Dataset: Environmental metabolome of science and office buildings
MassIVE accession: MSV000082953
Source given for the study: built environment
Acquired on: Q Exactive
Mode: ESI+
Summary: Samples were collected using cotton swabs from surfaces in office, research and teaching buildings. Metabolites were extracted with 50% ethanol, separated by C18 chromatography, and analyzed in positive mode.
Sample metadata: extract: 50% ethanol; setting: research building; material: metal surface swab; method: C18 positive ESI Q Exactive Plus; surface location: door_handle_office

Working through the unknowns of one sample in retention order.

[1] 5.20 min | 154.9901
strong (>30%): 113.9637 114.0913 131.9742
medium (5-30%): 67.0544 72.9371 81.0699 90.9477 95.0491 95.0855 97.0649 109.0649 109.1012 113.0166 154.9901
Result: Probably not a sample metabolite as such: iron adduct ion, FeC4H7N2O+. A better scan would help confirm this. Estimated probability 0.94.

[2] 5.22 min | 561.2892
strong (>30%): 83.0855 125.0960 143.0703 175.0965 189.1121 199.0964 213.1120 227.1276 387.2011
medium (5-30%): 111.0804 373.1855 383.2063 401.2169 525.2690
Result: Tentative composition C27H45O12+.
Fragment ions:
- 525.2690: C27H41O10+ loss of 2 H2O
- 401.2169: C20H33O8+
- 387.2011: C19H31O8+
- 383.2063: C20H31O7+
- 373.1855: C18H29O8+
- 227.1276: C12H19O4+
- 213.1120: C11H17O4+
- 199.0964: C10H15O4+
- 189.1121: C9H17O4+
- 175.0965: C8H15O4+
- 143.0703: C7H11O3+
- 125.0960: C8H13O+
- 111.0804: C7H11O+
- 83.0855: C6H11+

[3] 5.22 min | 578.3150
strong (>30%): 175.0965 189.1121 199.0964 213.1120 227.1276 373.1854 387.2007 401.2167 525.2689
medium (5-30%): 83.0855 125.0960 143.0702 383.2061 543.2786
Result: Tentative composition C27H48NO12+.
Fragment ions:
- 543.2786: C27H43O11+ loss of H2O + NH3
- 525.2689: C27H41O10+ loss of 2 H2O + NH3
- 401.2167: C20H33O8+
- 387.2007: C19H31O8+
- 383.2061: C20H31O7+
- 373.1854: C18H29O8+
- 227.1276: C12H19O4+
- 213.1120: C11H17O4+
- 199.0964: C10H15O4+
- 189.1121: C9H17O4+
- 175.0965: C8H15O4+
- 143.0702: C7H11O3+
- 125.0960: C8H13O+
- 83.0855: C6H11+

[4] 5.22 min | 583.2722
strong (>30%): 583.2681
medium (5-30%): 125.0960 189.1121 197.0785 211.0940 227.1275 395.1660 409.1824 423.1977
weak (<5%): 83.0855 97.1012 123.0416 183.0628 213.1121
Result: Small ions: 125.0960 C8H13O+, 97.1012 C7H13+, 83.0855 C6H11+.

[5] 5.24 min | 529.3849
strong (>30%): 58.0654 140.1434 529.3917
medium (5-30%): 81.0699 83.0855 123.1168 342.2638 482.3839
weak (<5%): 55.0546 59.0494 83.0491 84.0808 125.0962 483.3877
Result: Tentative formulas, best first: C28H53N2O7+ 0.65. Under C28H53N2O7+: main product ions: 342.2638 C19H36NO4+, 140.1434 C9H18N+, 123.1168 C9H15+, 84.0808 C5H10N+, 83.0855 C6H11+, 81.0699 C6H9+, 59.0494 C3H7O+, 58.0654 C3H8N+.

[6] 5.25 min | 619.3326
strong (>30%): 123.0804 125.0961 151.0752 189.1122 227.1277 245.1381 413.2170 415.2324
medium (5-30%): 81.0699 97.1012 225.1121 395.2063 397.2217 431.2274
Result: Tentative composition C30H51O13+. Estimated probability 0.88.
Fragment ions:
- 431.2274: C21H35O9+
- 415.2324: C21H35O8+
- 413.2170: C21H33O8+
- 397.2217: C21H33O7+
- 395.2063: C21H31O7+
- 245.1381: C12H21O5+
- 227.1277: C12H19O4+
- 225.1121: C12H17O4+
- 189.1122: C9H17O4+
- 151.0752: C9H11O2+
- 125.0961: C8H13O+
- 123.0804: C8H11O+
- 97.1012: C7H13+
- 81.0699: C6H9+

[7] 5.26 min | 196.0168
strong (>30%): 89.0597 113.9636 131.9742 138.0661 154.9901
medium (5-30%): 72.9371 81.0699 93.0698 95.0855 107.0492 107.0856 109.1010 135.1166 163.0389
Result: Probably not a sample metabolite as such: iron adduct ion, FeC6H10N3O+. Estimated probability 0.73.

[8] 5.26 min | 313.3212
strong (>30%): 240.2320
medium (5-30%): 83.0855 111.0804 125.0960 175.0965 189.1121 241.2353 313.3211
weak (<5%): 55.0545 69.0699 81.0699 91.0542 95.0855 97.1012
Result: C19H41N2O+; most likely C19H41N2O as [M]+. No structure assigned. Estimated probability 0.71.
Fragment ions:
- 313.3211: precursor
- 240.2320: C15H30NO+ loss of C4H11N
- 125.0960: C8H13O+
- 111.0804: C7H11O+
- 97.1012: C7H13+
- 83.0855: C6H11+

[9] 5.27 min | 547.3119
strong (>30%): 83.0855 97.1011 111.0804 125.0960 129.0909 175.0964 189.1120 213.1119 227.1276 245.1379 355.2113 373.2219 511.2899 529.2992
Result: Tentative composition C27H47O11+.
Fragment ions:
- 529.2992: C27H45O10+ loss of H2O
- 511.2899: C27H43O9+ loss of 2 H2O
- 373.2219: C19H33O7+
- 355.2113: C19H31O6+
- 245.1379: C12H21O5+
- 227.1276: C12H19O4+
- 213.1119: C11H17O4+
- 189.1120: C9H17O4+
- 175.0964: C8H15O4+
- 129.0909: C7H13O2+
- 125.0960: C8H13O+
- 111.0804: C7H11O+
- 97.1011: C7H13+
- 83.0855: C6H11+

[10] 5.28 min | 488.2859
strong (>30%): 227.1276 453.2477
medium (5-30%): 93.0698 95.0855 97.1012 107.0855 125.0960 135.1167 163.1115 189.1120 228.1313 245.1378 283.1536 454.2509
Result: Tentative composition C24H42NO9+. This ion alone may not settle the call. Estimated probability 0.64.
Fragment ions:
- 453.2477: C24H37O8+ loss of H2O + NH3
- 283.1536: C15H23O5+
- 245.1378: C12H21O5+
- 227.1276: C12H19O4+
- 189.1120: C9H17O4+
- 163.1115: C11H15O+
- 135.1167: C10H15+
- 125.0960: C8H13O+
- 107.0855: C8H11+
- 97.1012: C7H13+
- 95.0855: C7H11+
- 93.0698: C7H9+

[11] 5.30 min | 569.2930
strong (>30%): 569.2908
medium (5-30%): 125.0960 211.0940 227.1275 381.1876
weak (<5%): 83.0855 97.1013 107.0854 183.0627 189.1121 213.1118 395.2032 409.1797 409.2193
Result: Tentative composition C27H46NaO11+. Estimated probability 0.64.
Fragment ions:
- 569.2908: precursor
- 409.2193: C20H34NaO7+
- 395.2032: C19H32NaO7+
- 381.1876: C18H30NaO7+
- 227.1275: C12H19O4+
- 213.1118: C11H17O4+
- 211.0940: C9H16NaO4+
- 189.1121: C9H17O4+
- 183.0627: C7H12NaO4+
- 125.0960: C8H13O+
- 107.0854: C8H11+
- 97.1013: C7H13+
- 83.0855: C6H11+

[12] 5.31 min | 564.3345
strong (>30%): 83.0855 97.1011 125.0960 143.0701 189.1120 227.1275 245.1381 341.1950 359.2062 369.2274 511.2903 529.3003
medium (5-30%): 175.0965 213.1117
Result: Small ions: 143.0701 C7H11O3+, 125.0960 C8H13O+, 97.1011 C7H13+, 83.0855 C6H11+.

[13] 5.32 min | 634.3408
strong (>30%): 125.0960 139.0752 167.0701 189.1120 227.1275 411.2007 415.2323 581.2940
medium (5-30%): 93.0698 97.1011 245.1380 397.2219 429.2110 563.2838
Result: Tentative composition C30H52NO13+. Estimated probability 0.69.
Fragment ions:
- 581.2940: C30H45O11+ loss of 2 H2O + NH3
- 563.2838: C30H43O10+ loss of H9NO3
- 429.2110: C21H33O9+
- 415.2323: C21H35O8+
- 411.2007: C21H31O8+
- 397.2219: C21H33O7+
- 245.1380: C12H21O5+
- 227.1275: C12H19O4+
- 189.1120: C9H17O4+
- 167.0701: C9H11O3+
- 139.0752: C8H11O2+
- 125.0960: C8H13O+
- 97.1011: C7H13+
- 93.0698: C7H9+

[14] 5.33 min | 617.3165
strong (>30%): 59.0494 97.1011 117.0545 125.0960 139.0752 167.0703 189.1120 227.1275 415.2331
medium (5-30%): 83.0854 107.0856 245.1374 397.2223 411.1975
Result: Tentative composition C30H49O13+.
Fragment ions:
- 415.2331: C21H35O8+
- 397.2223: C21H33O7+
- 245.1374: C12H21O5+
- 227.1275: C12H19O4+
- 189.1120: C9H17O4+
- 167.0703: C9H11O3+
- 139.0752: C8H11O2+
- 125.0960: C8H13O+
- 117.0545: C5H9O3+
- 107.0856: C8H11+
- 97.1011: C7H13+
- 83.0854: C6H11+
- 59.0494: C3H7O+

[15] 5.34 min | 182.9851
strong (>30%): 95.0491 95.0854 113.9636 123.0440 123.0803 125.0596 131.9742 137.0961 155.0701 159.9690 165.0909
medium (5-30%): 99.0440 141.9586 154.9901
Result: Probably not a sample metabolite as such: iron adduct ion, FeC5H7N2O2+. Estimated probability 0.93.

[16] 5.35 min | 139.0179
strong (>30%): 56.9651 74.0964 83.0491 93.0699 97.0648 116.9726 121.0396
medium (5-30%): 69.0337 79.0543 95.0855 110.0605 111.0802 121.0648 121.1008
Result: No confident match or formula.

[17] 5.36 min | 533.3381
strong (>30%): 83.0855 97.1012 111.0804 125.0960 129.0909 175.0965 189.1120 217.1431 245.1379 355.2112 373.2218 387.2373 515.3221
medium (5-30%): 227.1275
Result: Small ions: 129.0909 C7H13O2+, 125.0960 C8H13O+, 111.0804 C7H11O+, 97.1012 C7H13+, 83.0855 C6H11+.

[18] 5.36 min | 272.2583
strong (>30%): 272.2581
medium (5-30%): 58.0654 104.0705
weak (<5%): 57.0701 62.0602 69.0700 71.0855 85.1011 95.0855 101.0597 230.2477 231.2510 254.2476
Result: [M+H]+ of C16H33NO2; probably 2-(Dodecyldimethylammonio)acetate, CCCCCCCCCCCC[N+](C)(C)CC(=O)[O-] or a near isomer. Likely class: Carboxylic acids and derivatives. Estimated probability 0.82.
Fragment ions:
- 272.2581: precursor
- 254.2476: C16H32NO+ loss of H2O
- 230.2477: C14H32NO+ loss of C2H2O
- 104.0705: C4H10NO2+
- 101.0597: C5H9O2+
- 85.1011: C6H13+
- 71.0855: C5H11+
- 62.0602: C2H8NO+
- 58.0654: C3H8N+
- 57.0701: C4H9+
Chance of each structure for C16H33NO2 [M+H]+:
- 2-(Dodecyldimethylammonio)acetate, CCCCCCCCCCCC[N+](C)(C)CC(=O)[O-] (0.82)
- other (0.18)

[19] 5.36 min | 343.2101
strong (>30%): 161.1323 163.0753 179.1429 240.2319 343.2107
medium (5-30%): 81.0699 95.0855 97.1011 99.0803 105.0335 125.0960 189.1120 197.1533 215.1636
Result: Tentative composition C18H31O6+. A better scan would help confirm this. Estimated probability 0.70.
Fragment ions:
- 343.2107: precursor
- 215.1636: C12H23O3+
- 197.1533: C12H21O2+
- 189.1120: C9H17O4+
- 179.1429: C12H19O+
- 163.0753: C10H11O2+
- 161.1323: C12H17+
- 125.0960: C8H13O+
- 105.0335: C7H5O+
- 99.0803: C6H11O+
- 97.1011: C7H13+
- 95.0855: C7H11+
- 81.0699: C6H9+

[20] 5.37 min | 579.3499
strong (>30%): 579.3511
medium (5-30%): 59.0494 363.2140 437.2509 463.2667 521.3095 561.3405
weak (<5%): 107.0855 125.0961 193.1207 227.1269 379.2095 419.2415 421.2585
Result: Neutral losses: H2O to 561.3405. Tentative formulas, best first: C30H52NaO9+ 0.58. The first would be C30H52O9 as [M+Na]+. Under C30H52NaO9+: main product ions: 561.3405 C30H50NaO8+, 463.2667 C24H40NaO7+, 437.2509 C22H38NaO7+, 421.2585 C24H37O6+, 419.2415 C22H36NaO6+, 379.2095 C19H32NaO6+, 363.2140 C19H32NaO5+, 227.1269 C12H19O4+, 193.1207 C10H18NaO2+, 125.0961 C8H13O+, 107.0855 C8H11+, 59.0494 C3H7O+.

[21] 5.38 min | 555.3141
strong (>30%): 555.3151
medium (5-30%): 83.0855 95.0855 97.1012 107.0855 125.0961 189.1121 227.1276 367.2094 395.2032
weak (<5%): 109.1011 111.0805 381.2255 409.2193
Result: Tentative composition C27H48NaO10+.
Fragment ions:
- 555.3151: precursor
- 409.2193: C20H34NaO7+
- 395.2032: C19H32NaO7+
- 381.2255: C19H34NaO6+
- 367.2094: C18H32NaO6+
- 227.1276: C12H19O4+
- 189.1121: C9H17O4+
- 125.0961: C8H13O+
- 111.0805: C7H11O+
- 109.1011: C8H13+
- 107.0855: C8H11+
- 97.1012: C7H13+
- 95.0855: C7H11+
- 83.0855: C6H11+

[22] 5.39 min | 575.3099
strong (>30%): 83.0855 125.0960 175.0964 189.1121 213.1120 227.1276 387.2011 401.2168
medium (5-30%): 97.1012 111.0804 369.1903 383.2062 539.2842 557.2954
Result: Small ions: 125.0960 C8H13O+, 111.0804 C7H11O+, 97.1012 C7H13+, 83.0855 C6H11+.

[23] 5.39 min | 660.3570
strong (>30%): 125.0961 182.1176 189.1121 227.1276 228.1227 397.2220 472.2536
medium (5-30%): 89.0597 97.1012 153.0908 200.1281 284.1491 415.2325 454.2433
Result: C32H54NO13+; most likely C32H53NO13 as [M+H]+. No structure assigned. Estimated probability 0.80.
Fragment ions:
- 472.2536: C23H38NO9+
- 454.2433: C23H36NO8+
- 415.2325: C21H35O8+
- 397.2220: C21H33O7+
- 284.1491: C14H22NO5+
- 228.1227: C11H18NO4+
- 227.1276: C12H19O4+
- 200.1281: C10H18NO3+
- 189.1121: C9H17O4+
- 182.1176: C10H16NO2+
- 153.0908: C9H13O2+
- 125.0961: C8H13O+
- 97.1012: C7H13+
- 89.0597: C4H9O2+

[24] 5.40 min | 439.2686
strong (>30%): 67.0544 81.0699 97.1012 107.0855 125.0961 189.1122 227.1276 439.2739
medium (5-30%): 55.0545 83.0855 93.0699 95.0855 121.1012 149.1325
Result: Tentative formulas, best first: C24H39O7+ 0.87. The first would be C24H38O7 as [M+H]+. Under C24H39O7+: main product ions: 227.1276 C12H19O4+, 189.1122 C9H17O4+, 149.1325 C11H17+, 125.0961 C8H13O+, 121.1012 C9H13+, 107.0855 C8H11+, 97.1012 C7H13+, 95.0855 C7H11+, 93.0699 C7H9+, 83.0855 C6H11+, 81.0699 C6H9+, 67.0544 C5H7+, 55.0545 C4H7+.

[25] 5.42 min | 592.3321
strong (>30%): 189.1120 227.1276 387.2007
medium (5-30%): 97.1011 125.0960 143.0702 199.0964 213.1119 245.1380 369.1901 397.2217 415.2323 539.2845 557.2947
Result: Tentative composition C28H50NO12+.
Fragment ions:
- 557.2947: C28H45O11+ loss of H2O + NH3
- 539.2845: C28H43O10+ loss of 2 H2O + NH3
- 415.2323: C21H35O8+
- 397.2217: C21H33O7+
- 387.2007: C19H31O8+
- 369.1901: C19H29O7+
- 245.1380: C12H21O5+
- 227.1276: C12H19O4+
- 213.1119: C11H17O4+
- 199.0964: C10H15O4+
- 189.1120: C9H17O4+
- 143.0702: C7H11O3+
- 125.0960: C8H13O+
- 97.1011: C7H13+

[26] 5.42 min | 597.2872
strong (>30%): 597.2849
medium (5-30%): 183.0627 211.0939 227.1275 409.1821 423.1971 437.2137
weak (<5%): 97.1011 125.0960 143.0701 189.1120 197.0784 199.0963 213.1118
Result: Tentative composition C28H46NaO12+.
Fragment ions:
- 597.2849: precursor
- 437.2137: C21H34NaO8+
- 409.1821: C19H30NaO8+
- 227.1275: C12H19O4+
- 213.1118: C11H17O4+
- 211.0939: C9H16NaO4+
- 199.0963: C10H15O4+
- 197.0784: C8H14NaO4+
- 189.1120: C9H17O4+
- 183.0627: C7H12NaO4+
- 143.0701: C7H11O3+
- 125.0960: C8H13O+
- 97.1011: C7H13+

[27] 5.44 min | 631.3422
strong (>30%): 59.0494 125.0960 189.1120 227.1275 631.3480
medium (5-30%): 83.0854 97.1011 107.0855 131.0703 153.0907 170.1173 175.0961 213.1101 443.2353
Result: Small ions: 170.1173 C9H16NO2+, 131.0703 C6H11O3+, 125.0960 C8H13O+, 107.0855 C8H11+, 97.1011 C7H13+, 83.0854 C6H11+, 59.0494 C3H7O+. Tentative formulas, best first: C30H51N2O12+ 0.36.

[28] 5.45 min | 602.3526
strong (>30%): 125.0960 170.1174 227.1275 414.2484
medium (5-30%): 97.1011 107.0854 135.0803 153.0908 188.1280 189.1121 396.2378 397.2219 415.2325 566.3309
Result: Tentative composition C30H52NO11+. Estimated probability 0.67.
Fragment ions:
- 566.3309: C30H48NO9+ loss of 2 H2O
- 415.2325: C21H35O8+
- 414.2484: C21H36NO7+
- 397.2219: C21H33O7+
- 396.2378: C21H34NO6+
- 227.1275: C12H19O4+
- 189.1121: C9H17O4+
- 188.1280: C9H18NO3+
- 170.1174: C9H16NO2+
- 153.0908: C9H13O2+
- 135.0803: C9H11O+
- 125.0960: C8H13O+
- 107.0854: C8H11+
- 97.1011: C7H13+

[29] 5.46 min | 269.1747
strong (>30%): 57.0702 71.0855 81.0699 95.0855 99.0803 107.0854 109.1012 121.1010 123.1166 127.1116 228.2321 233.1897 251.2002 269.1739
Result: The ion is C15H25O4+. Estimated probability 1.00.
Fragment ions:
- 269.1739: precursor
- 127.1116: C8H15O+
- 123.1166: C9H15+
- 121.1010: C9H13+
- 109.1012: C8H13+
- 107.0854: C8H11+
- 99.0803: C6H11O+
- 95.0855: C7H11+
- 81.0699: C6H9+
- 71.0855: C5H11+
- 57.0702: C4H9+
